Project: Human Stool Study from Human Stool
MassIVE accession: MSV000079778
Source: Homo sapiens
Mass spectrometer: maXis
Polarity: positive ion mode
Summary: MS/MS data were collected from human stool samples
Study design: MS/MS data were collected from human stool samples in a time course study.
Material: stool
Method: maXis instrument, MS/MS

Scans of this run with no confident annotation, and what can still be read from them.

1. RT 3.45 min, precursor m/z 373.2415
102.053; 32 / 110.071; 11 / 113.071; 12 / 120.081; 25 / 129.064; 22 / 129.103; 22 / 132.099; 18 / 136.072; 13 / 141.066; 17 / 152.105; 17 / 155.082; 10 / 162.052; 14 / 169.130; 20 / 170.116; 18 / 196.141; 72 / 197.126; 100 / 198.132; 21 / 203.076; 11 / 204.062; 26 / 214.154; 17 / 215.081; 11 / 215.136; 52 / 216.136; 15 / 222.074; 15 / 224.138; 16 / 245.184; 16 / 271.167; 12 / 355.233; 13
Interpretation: C17H33N4O5+; most likely C17H32N4O5 as [M+H]+. No structure assigned. Estimated probability 0.82.
Annotated peaks: m/z 355.233 C17H31N4O4+; m/z 271.167 C13H23N2O4+; m/z 245.184 C12H25N2O3+; m/z 224.138 C11H18N3O2+; m/z 214.154 C10H20N3O2+; m/z 204.062 C6H10N3O5+; m/z 203.076 C6H11N4O4+; m/z 197.126 C5H17N4O4+; m/z 155.082 C7H11N2O2+; m/z 141.066 C6H9N2O2+; m/z 136.072 C3H10N3O3+; m/z 129.103 C6H13N2O+; m/z 129.064 C5H9N2O2+; m/z 120.081 C8H10N+; m/z 113.071 C5H9N2O+; m/z 110.071 C5H8N3+

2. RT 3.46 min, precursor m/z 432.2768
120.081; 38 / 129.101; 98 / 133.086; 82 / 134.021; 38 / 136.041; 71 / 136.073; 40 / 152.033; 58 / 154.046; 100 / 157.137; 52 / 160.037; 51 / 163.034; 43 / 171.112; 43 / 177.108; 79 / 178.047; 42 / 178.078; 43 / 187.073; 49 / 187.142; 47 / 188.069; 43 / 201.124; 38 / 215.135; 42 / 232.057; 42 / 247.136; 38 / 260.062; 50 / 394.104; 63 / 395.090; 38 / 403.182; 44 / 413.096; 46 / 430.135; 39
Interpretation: Best ion formula, uncertain: C18H42NO10+. A better scan would help confirm this. Some main peaks are unassigned, so the spectrum may be mixed.

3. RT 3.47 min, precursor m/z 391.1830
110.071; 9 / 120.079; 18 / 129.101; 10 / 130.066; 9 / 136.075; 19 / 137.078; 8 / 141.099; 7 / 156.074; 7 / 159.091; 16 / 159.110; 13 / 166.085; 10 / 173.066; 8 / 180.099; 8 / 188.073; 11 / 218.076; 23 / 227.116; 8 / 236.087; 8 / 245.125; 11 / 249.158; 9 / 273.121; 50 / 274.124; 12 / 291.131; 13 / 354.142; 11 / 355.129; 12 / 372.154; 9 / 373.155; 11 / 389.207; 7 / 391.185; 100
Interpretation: Losses from the precursor: C6H10O4 to 245.125. No confident formula. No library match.

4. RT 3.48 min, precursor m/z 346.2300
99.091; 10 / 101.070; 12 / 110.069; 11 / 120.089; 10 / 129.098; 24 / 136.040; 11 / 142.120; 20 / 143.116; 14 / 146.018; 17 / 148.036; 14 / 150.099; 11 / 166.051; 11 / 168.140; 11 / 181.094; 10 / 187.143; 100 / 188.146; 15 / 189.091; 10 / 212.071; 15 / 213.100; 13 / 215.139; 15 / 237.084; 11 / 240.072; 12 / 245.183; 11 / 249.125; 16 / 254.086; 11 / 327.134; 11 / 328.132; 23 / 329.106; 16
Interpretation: C16H32N3O5+; most likely C16H31N3O5 as [M+H]+. No structure assigned. A better scan would help confirm this. Estimated probability 0.75.
Annotated peaks: m/z 215.139 C10H19N2O3+; m/z 189.091 C12H13O2+; m/z 187.143 C9H19N2O2+; m/z 168.140 C10H18NO+; m/z 166.051 C8H8NO3+; m/z 148.036 C3H6N3O4+; m/z 146.018 C3H4N3O4+; m/z 136.040 C7H6NO2+; m/z 101.070 C4H9N2O+; m/z 99.091 C5H11N2+
Candidates for C16H31N3O5 [M+H]+, with the chance of each: Thr-Ile-Leu, CCC(C)C(NC(=O)C(N)C(C)O)C(=O)NC(CC(C)C)C(=O)O, p=7%; Thr-Ile-Ile, CCC(C)C(NC(=O)C(NC(=O)C(N)C(C)O)C(C)CC)C(=O)O, p=5%; Thr-Leu-Ile, CCC(C)C(NC(=O)C(CC(C)C)NC(=O)C(N)C(C)O)C(=O)O, p=4%; Thr-Leu-Leu, CC(C)CC(NC(=O)C(CC(C)C)NC(=O)C(N)C(C)O)C(=O)O, p=3%; none of these, p=81%

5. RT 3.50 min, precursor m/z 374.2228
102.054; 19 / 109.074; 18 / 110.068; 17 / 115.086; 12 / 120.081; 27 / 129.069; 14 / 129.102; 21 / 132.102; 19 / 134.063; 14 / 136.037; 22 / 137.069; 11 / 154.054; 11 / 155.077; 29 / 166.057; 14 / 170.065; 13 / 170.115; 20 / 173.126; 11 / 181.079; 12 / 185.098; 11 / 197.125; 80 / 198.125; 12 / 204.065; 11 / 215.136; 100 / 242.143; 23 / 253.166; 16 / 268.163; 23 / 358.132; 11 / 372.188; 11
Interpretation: Small ions: 115.086 C5H11N2O+, 102.054 C4H8NO2+. No confident formula. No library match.

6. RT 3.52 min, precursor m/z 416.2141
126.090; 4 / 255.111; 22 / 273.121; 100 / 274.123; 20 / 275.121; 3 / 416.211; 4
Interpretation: Best ion formula, uncertain: C22H30N3O5+. Estimated probability 0.62.
Annotated peaks: m/z 273.121 C15H17N2O3+

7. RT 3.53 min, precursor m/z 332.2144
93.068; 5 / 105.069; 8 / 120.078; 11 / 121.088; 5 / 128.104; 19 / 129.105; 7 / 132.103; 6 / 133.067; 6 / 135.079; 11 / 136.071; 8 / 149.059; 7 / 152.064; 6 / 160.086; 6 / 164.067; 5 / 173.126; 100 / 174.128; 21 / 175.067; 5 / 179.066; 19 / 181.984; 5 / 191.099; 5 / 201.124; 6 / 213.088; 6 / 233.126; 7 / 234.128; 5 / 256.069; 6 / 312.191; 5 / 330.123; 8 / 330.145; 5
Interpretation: Composition C15H30N3O5+; not identified further. A better scan would help confirm this. Some main peaks are unassigned, so the spectrum may be mixed.

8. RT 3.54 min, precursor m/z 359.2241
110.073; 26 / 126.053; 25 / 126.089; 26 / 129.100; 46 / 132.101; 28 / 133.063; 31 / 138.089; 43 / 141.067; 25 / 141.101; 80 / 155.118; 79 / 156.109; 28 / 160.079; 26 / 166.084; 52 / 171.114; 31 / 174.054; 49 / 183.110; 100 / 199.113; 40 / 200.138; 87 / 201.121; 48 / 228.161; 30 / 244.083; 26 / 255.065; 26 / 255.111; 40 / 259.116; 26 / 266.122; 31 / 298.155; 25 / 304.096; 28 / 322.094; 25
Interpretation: Best ion formula, uncertain: C16H31N4O5+. A better scan would help confirm this. Estimated probability 0.69.
Annotated peaks: m/z 228.161 C12H22NO3+; m/z 200.138 C9H18N3O2+; m/z 199.113 C14H15O+; m/z 183.110 C4H15N4O4+; m/z 171.114 C8H15N2O2+; m/z 155.118 C8H15N2O+; m/z 141.101 C7H13N2O+; m/z 141.067 C6H9N2O2+; m/z 138.089 C3H12N3O3+; m/z 132.101 C6H14NO2+

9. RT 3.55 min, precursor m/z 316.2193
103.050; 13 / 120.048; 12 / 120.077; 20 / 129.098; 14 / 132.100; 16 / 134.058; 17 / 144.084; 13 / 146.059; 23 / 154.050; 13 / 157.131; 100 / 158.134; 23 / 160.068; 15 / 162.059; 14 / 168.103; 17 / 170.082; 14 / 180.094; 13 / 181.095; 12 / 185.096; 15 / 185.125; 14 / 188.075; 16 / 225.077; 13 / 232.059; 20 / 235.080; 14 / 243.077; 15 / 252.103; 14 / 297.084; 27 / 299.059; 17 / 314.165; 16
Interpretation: Best ion formula, uncertain: C15H30N3O4+. A better scan would help confirm this. Some main peaks are unassigned, so the spectrum may be mixed.

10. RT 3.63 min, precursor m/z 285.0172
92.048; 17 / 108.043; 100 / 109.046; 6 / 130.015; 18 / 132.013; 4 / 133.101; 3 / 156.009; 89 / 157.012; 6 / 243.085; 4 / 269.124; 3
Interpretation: [M+H]+ of C10H9ClN4O2S; best candidate, uncertain: Sulfachloropyridazine, Nc1ccc(S(=O)(=O)Nc2ccc(Cl)nn2)cc1. A better scan would help confirm this. Estimated probability 0.59.
Annotated peaks: m/z 132.013 C4H6NO2S+; m/z 108.043 C6H6NO+; m/z 92.048 C6H6N+
Candidates for C10H9ClN4O2S [M+H]+, with the chance of each: Sulfachloropyridazine, Nc1ccc(S(=O)(=O)Nc2ccc(Cl)nn2)cc1, p=59%; Sulfaclozine, Nc1ccc(S(=O)(=O)Nc2cncc(Cl)n2)cc1, p=8%; none of these, p=33%

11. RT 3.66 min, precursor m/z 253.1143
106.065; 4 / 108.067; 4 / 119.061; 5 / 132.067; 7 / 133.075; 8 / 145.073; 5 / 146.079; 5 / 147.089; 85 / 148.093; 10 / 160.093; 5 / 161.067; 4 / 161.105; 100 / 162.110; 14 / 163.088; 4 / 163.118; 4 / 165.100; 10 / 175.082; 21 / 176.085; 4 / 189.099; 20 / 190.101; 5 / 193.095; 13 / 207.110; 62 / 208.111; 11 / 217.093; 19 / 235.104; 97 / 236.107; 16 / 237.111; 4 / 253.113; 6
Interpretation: Losses from the precursor: H2O to 235.104, 2 H2O to 217.093, CH2O2 to 207.110, CH2O2 + H2O to 189.099. No confident formula. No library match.

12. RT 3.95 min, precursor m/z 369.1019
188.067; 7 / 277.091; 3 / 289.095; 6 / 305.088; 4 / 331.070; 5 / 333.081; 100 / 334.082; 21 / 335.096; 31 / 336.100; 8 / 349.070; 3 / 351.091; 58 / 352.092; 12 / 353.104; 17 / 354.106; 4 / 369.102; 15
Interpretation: Losses from the precursor: H2O to 351.091, 2 H2O to 333.081. No confident formula. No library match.

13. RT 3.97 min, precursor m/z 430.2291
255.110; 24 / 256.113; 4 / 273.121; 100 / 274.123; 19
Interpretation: C23H32N3O5+; most likely C23H31N3O5 as [M+H]+. No structure assigned. Estimated probability 0.73.
Annotated peaks: m/z 273.121 C15H17N2O3+

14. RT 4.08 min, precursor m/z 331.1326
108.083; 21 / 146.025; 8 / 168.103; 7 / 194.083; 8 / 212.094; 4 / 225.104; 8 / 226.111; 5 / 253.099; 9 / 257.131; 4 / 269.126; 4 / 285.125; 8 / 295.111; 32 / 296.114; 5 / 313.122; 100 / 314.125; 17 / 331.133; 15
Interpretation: C17H19N2O5+; most likely C17H18N2O5 as [M+H]+. No structure assigned. A better scan would help confirm this. Estimated probability 0.82.
Annotated peaks: m/z 331.133 precursor; m/z 313.122 C17H17N2O4+; m/z 295.111 C17H15N2O3+; m/z 285.125 C16H17N2O3+; m/z 253.099 C15H13N2O2+; m/z 225.104 C14H13N2O+; m/z 194.083 C10H12NO3+; m/z 168.103 C9H14NO2+; m/z 108.083 C7H10N+

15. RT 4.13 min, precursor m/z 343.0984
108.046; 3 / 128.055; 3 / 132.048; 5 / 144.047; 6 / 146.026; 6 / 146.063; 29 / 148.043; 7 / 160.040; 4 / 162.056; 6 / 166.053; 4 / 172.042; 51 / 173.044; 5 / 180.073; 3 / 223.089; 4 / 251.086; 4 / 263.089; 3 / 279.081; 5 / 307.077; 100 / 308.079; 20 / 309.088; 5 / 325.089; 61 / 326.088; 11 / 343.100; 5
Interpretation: Losses from the precursor: H2O to 325.089, 2 H2O to 307.077. No confident formula. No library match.

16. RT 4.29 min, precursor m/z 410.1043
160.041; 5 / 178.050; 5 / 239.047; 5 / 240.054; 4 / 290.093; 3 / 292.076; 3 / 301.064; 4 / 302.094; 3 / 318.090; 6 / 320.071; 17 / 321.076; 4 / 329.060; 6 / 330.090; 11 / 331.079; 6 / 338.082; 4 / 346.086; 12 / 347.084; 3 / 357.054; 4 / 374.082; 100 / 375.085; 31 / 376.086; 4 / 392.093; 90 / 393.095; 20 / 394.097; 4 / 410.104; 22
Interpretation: Losses from the precursor: H2O to 392.093, 2 H2O to 374.082, CH2O2 + H2O to 346.086. Formula candidates: C17H20N3O7S+ 0.18. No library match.

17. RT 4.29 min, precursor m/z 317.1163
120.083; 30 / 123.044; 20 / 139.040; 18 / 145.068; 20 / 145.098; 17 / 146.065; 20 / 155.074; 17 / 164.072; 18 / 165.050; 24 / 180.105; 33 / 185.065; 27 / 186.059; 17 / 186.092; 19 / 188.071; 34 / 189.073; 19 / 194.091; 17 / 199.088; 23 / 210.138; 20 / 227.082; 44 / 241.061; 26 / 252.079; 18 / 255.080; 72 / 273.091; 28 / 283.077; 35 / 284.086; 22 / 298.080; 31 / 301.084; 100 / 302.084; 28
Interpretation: Best ion formula, uncertain: C16H17N2O5+. A better scan would help confirm this.

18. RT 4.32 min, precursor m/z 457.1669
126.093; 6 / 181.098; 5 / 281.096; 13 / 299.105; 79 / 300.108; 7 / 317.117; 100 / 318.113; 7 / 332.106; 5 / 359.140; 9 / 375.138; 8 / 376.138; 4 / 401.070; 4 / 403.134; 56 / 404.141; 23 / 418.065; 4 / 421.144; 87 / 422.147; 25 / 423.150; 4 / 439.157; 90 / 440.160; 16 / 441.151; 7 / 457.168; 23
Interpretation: Losses from the precursor: H2O to 439.157, 2 H2O to 421.144, 3 H2O to 403.134. Small ions: 126.093 C7H12NO+. Formula candidates: C26H22FN4O3+ 0.21. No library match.

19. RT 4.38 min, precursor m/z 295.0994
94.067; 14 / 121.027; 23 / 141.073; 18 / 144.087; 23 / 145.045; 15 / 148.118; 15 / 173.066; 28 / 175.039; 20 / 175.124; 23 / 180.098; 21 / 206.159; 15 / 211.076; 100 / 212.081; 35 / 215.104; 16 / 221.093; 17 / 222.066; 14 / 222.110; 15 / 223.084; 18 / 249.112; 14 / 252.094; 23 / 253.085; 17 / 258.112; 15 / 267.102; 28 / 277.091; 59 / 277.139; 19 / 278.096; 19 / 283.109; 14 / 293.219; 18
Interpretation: Composition C18H15O4+; not identified further. A better scan would help confirm this. Some main peaks are unassigned, so the spectrum may be mixed.
